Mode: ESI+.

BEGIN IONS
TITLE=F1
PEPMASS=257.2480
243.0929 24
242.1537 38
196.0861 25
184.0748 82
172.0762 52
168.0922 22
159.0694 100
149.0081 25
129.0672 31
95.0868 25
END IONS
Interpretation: Not annotated. Elutes at 238 s.

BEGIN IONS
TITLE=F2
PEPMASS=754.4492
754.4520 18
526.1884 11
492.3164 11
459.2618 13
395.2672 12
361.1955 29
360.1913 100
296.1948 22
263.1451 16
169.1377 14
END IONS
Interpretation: Ion C39H60N7O8+, likely [M+H]+ of C39H59N7O8; structure open. A better scan would help confirm this. Elutes at 250 s.
Ranked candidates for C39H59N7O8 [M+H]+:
- CC(C)C(N)C(=O)N1CCCC1C(=O)NC(C(=O)NC(C(=O)N1CCCC1C(=O)N1CCCC1C(=O)NC(Cc1ccccc1)C(=O)O)C(C)C)C(C)C (in silico), p=15%
- something else, p=85%

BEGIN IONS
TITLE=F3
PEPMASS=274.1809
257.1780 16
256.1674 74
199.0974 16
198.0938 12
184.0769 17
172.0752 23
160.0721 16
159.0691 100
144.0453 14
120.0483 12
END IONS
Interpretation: Ion C17H24NO2+, likely [M+H]+ of C17H23NO2; structure open. Elutes at 281 s.
Peak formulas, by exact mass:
- 172.0752: C11H10NO+
- 144.0453: C9H6NO+
Ranked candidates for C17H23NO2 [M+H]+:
- 2-(8-hydroxyoctyl)-1H-quinolin-4-one, O=c1cc(CCCCCCCCO)[nH]c2ccccc12, p=19%
- 2-heptyl-3-(hydroxymethyl)-1H-quinolin-4-one, CCCCCCCc1[nH]c2ccccc2c(=O)c1CO, p=3%
- something else, p=78%

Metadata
Source given for the study: Homo sapiens
Mass spectrometer: maXis
Preparation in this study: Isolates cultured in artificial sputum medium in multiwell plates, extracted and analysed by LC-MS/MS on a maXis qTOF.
Study design: Cystic fibrosis bacterial and fungal isolates were grown in artificial sputum medium in plate format and profiled by LC-MS/MS. The design is a collection of isolates with blanks and mixed-culture controls, not a designed comparison.
Medium: artificial sputum medium
Material: culture
Data set: CF Strains ASM Media
Tags: Cystic Fibrosis, isolates, pathogen
MassIVE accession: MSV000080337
